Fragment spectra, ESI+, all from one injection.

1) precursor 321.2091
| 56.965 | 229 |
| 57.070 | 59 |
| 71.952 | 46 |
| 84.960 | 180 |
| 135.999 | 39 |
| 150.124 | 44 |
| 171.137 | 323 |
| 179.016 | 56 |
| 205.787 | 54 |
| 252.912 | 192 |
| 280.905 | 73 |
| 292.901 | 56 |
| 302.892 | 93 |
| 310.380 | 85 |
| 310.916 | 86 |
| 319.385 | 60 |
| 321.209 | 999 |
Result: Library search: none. No formula scored well. Small ions: 150.124 C5H16N3O2+, 57.070 C4H9+. tR 73 s.

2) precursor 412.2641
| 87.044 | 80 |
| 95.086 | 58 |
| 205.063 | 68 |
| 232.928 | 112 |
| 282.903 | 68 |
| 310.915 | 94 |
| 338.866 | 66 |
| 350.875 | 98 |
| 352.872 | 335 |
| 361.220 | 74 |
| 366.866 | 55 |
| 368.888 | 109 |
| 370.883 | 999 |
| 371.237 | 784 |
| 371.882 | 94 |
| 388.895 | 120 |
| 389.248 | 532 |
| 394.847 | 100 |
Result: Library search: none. No formula scored well. Small ions: 95.086 C7H11+, 87.044 C4H7O2+. tR 114 s.

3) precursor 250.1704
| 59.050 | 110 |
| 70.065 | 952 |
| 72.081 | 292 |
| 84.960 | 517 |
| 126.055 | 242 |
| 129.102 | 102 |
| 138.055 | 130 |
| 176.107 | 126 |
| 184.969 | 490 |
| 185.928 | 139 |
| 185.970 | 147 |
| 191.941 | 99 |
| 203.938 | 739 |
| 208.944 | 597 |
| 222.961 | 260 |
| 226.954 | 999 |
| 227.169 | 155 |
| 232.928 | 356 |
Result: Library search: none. No formula scored well. Small ions: 59.050 C3H7O+. tR 120 s.

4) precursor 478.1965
| 89.060 | 192 |
| 133.086 | 51 |
| 152.070 | 51 | <C8H10NO2+>
| 239.117 | 60 | <C15H15N2O+>
| 283.263 | 57 |
| 285.121 | 68 | <C13H19NO6+•>
| 297.123 | 132 | <C17H17N2O3+ loss of C9H11NO3>
| 311.293 | 41 |
| 318.160 | 143 | <C20H20N3O+ loss of C6H8O5>
| 346.155 | 59 | <C21H20N3O2+ loss of C5H8O4>
| 362.150 | 51 | <C21H20N3O3+ loss of C5H8O3>
| 372.169 | 80 | <C23H22N3O2+ loss of C3H6O4>
| 377.174 | 59 | <C24H25O4+ loss of C2H3N3O2>
| 390.184 | 128 | <C25H26O4+•>
| 405.169 | 142 | <C25H25O5+ loss of CH3N3O>
| 450.203 | 430 | <C25H28N3O5+ loss of CO>
| 460.189 | 48 | <C26H26N3O5+ loss of H2O>
| 478.197 | 999 | <precursor>
Result: Ion C26H28N3O6+, likely [M+H]+ of C26H27N3O6; structure open. Likely class: Tetrapyrroles and derivatives. tR 131 s.

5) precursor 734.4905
| 86.096 | 35 |
| 89.060 | 241 | <C4H9O2+>
| 133.086 | 146 | <C6H13O3+>
| 145.101 | 37 |
| 171.138 | 999 | <C10H19O2+>
| 172.141 | 53 |
| 177.112 | 33 |
| 184.073 | 50 |
| 260.315 | 26 |
| 310.878 | 33 |
| 326.151 | 25 |
| 328.918 | 26 |
Result: Tentatively CCCCCCCC(=O)OCCOCCOCCOCCOCCOCCOCCOCCOCCOCCOCCOCCOCCO or a related isomer (C34H68O15, [M+NH4]+). Likely class: Fatty Acyls. tR 141 s.
Candidates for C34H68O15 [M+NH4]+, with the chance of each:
CCCCCCCC(=O)OCCOCCOCCOCCOCCOCCOCCOCCOCCOCCOCCOCCOCCO, p=0.42
CCCCC(CC)C(=O)OCCOCCOCCOCCOCCOCCOCCOCCOCCOCCOCCOCCOCCO, p=0.04
other, p=0.54

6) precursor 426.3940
| 67.055 | 34 |
| 72.081 | 39 |
| 74.024 | 221 | <C2H4NO2+>
| 81.070 | 35 |
| 84.081 | 808 | <C5H10N+>
| 89.060 | 57 |
| 113.060 | 50 | <C6H9O2+>
| 120.858 | 33 |
| 122.106 | 36 |
| 130.086 | 999 | <C6H12NO2+>
| 171.138 | 606 | <C10H19O2+>
| 177.138 | 32 |
| 202.107 | 32 |
| 273.920 | 31 |
| 278.744 | 36 |
| 361.849 | 49 |
| 362.849 | 42 |
| 385.176 | 42 |
Result: Tentative composition C26H52NO3+. tR 147 s.

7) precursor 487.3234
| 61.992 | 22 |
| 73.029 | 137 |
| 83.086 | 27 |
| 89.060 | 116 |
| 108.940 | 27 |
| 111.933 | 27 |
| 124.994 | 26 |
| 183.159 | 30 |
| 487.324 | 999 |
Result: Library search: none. No formula scored well. Small ions: 89.060 C4H9O2+, 83.086 C6H11+, 73.029 C3H5O2+. Often a marker: 89.060 (polyethylene glycol unit); isomers are possible. tR 156 s.

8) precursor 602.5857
| 67.055 | 20 |
| 69.070 | 21 |
| 81.070 | 21 |
| 95.085 | 23 |
| 98.984 | 501 |
| 171.138 | 36 |
| 236.238 | 103 | <C16H30N+>
| 250.253 | 103 | <C17H32N+>
| 262.252 | 999 | <C18H32N+>
| 263.257 | 90 |
| 264.268 | 97 | <C18H34N+>
| 280.263 | 80 | <C18H34NO+>
Result: A weak lead: Cer 40:2;O2, C40H77NO3, [M+H-H2O]+. tR 160 s.

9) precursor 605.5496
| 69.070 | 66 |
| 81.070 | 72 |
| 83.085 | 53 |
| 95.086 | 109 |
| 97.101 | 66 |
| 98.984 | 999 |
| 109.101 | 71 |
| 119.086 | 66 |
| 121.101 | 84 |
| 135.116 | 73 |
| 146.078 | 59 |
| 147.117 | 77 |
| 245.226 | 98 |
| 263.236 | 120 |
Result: Tentative composition C39H73O4+. Much of the strong signal is not assigned to this ion. tR 162 s.

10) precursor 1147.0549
| 57.070 | 70 | <C4H9+>
| 59.050 | 71 | <C3H7O+>
| 69.070 | 117 | <C5H9+>
| 71.086 | 153 | <C5H11+>
| 81.070 | 192 | <C6H9+>
| 83.086 | 178 | <C6H11+>
| 85.101 | 152 | <C6H13+>
| 95.085 | 229 | <C7H11+>
| 97.101 | 128 | <C7H13+>
| 109.101 | 128 | <C8H13+>
| 121.101 | 137 | <C9H13+>
| 135.117 | 162 | <C10H15+>
| 149.132 | 156 | <C11H17+>
| 153.127 | 73 | <C10H17O+>
| 247.242 | 298 | <C18H31+>
| 265.252 | 999 | <C18H33O+>
| 283.262 | 876 | <C18H35O2+>
| 529.500 | 109 |
Result: Ion C72H140NO8+, likely [2M+NH4]+ of C36H68O4; structure open. Likely class: Fatty Acyls. Another ion of the same compound would help confirm this. tR 173 s.

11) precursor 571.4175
| 62.933 | 52 |
| 100.108 | 57 |
| 147.116 | 68 | <C11H15+>
| 227.200 | 550 | <C14H27O2+>
| 228.204 | 107 |
| 282.701 | 66 |
| 471.091 | 75 |
| 571.417 | 999 | <precursor>
Result: Tentative composition C30H60NaO8+. tR 174 s.

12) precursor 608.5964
| 68.992 | 25 |
| 82.065 | 65 | <C5H8N+>
| 87.949 | 26 |
| 89.060 | 50 |
| 136.957 | 34 |
| 190.913 | 30 |
| 224.237 | 56 | <C15H30N+>
| 236.237 | 999 | <C16H30N+>
| 237.239 | 39 |
| 250.253 | 517 | <C17H32N+>
| 251.256 | 40 |
| 254.247 | 132 | <C16H32NO+>
| 264.268 | 370 | <C18H34N+>
| 268.264 | 41 | <C17H34NO+>
| 570.353 | 36 |
| 590.588 | 41 | <C39H76NO2+ loss of H2O>
Result: A weak lead: Cer 39:1;O2, C39H77NO3, [M+H]+. tR 197 s.

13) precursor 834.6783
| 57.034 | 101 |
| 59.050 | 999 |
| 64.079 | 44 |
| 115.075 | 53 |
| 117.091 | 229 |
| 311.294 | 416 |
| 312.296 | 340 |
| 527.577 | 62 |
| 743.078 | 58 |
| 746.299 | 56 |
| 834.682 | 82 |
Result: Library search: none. No formula scored well. Small ions: 59.050 C3H7O+, 57.034 C3H5O+. tR 208 s.

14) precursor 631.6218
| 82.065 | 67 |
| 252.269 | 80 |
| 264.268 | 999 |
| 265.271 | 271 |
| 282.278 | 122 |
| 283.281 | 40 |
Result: A weak lead: Cer 42:2;O2, C42H81NO3, [M+H-H2O]+. The selected precursor is its M+1 isotope peak. tR 227 s.

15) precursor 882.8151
| 57.070 | 181 | <C4H9+>
| 59.050 | 368 | <C3H7O+>
| 69.070 | 194 | <C5H9+>
| 71.086 | 178 | <C5H11+>
| 81.070 | 229 | <C6H9+>
| 83.086 | 252 | <C6H11+>
| 85.101 | 212 | <C6H13+>
| 95.085 | 229 | <C7H11+>
| 97.101 | 294 | <C7H13+>
| 109.101 | 200 | <C8H13+>
| 111.116 | 94 | <C8H15+>
| 121.101 | 174 | <C9H13+>
| 135.117 | 189 | <C10H15+>
| 149.132 | 209 | <C11H17+>
| 247.242 | 352 | <C18H31+>
| 265.252 | 999 | <C18H33O+>
| 283.263 | 793 | <C18H35O2+>
| 529.495 | 146 |
Result: Tentative composition C54H108NO7+. tR 343 s.
Candidates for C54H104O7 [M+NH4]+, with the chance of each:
CCCCCCC(O)CCCCCCCCCCC(=O)OC(CCCCCC)CCCCCCCCCCC(=O)OC(CCCCCC)CCCCCCCCCCC(=O)O, p=0.33
other, p=0.67

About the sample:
Instrument: Q Exactive
Study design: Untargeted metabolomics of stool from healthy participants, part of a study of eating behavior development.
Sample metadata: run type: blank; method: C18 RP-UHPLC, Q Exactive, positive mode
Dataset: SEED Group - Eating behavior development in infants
